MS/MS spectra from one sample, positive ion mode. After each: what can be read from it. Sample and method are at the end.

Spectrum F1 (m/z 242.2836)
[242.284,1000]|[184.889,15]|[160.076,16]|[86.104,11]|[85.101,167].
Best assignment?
Fragments with one fitting formula: 85.101 C6H13+. Retention 10.5 min.

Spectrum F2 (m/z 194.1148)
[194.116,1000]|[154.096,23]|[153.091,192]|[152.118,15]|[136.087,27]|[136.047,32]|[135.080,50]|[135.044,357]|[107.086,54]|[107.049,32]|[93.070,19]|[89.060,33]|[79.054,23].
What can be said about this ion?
Fragments with one fitting formula: 136.087 C7H10N3+, 89.060 C4H9O2+. Retention 10.7 min.

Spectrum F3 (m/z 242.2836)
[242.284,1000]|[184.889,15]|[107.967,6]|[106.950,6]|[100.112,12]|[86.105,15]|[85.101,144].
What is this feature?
Fragments with one fitting formula: 100.112 C6H14N+, 85.101 C6H13+. Retention 10.7 min.

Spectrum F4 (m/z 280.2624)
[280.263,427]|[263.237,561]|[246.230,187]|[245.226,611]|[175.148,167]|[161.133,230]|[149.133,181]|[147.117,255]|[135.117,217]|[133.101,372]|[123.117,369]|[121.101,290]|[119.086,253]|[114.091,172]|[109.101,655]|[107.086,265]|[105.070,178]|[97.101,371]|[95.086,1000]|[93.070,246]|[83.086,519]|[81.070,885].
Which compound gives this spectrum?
Fragments with one fitting formula: 149.133 C11H17+, 135.117 C10H15+, 123.117 C9H15+, 121.101 C9H13+, 114.091 C6H12NO+, 109.101 C8H13+, 107.086 C8H11+, 97.101 C7H13+, 95.086 C7H11+, 93.070 C7H9+, 83.086 C6H11+, 81.070 C6H9+. Retention 10.6 min.

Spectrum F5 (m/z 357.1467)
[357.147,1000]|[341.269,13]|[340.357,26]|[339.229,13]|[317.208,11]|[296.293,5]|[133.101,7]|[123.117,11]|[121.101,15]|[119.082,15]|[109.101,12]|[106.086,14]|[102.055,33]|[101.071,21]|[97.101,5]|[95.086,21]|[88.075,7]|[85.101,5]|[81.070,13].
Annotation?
Fragments with one fitting formula: 133.101 C10H13+, 123.117 C9H15+, 121.101 C9H13+, 119.082 C4H11N2O2+, 109.101 C8H13+, 106.086 C4H12NO2+, 102.055 C4H8NO2+, 101.071 C4H9N2O+, 97.101 C7H13+, 95.086 C7H11+, 88.075 C4H10NO+, 85.101 C6H13+, 81.070 C6H9+. Retention 10.7 min.

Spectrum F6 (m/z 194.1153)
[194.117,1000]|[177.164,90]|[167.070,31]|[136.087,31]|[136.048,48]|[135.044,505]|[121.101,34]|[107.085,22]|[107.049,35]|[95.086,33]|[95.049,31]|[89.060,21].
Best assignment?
Fragments with one fitting formula: 136.087 C7H10N3+, 95.086 C7H11+. Retention 10.5 min.

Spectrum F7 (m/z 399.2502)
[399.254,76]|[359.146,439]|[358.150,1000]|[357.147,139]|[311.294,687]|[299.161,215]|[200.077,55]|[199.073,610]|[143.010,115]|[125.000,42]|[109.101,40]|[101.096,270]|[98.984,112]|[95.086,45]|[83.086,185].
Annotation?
Fragments with one fitting formula: 101.096 C6H13O+, 83.086 C6H11+. Retention 10.7 min.

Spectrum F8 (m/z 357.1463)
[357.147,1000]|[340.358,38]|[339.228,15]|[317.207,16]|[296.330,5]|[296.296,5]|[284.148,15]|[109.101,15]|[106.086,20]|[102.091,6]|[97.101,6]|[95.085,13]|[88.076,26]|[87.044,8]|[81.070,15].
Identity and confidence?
Fragments with one fitting formula: 109.101 C8H13+, 106.086 C4H12NO2+, 97.101 C7H13+, 95.085 C7H11+, 88.076 C4H10NO+, 87.044 C4H7O2+, 81.070 C6H9+. Retention 10.6 min.

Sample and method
Source given for the study: environmental samples
Acquired on: Q Exactive
Study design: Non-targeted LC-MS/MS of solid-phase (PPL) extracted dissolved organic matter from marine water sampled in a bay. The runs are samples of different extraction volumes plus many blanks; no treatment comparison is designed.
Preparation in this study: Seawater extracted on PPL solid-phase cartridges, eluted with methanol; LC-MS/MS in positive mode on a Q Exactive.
Material: seawater dissolved organic matter
Extract: PPL solid-phase extraction
Method: positive mode
Dataset: Marine DOM Hawaii K-Bay Survey
Repository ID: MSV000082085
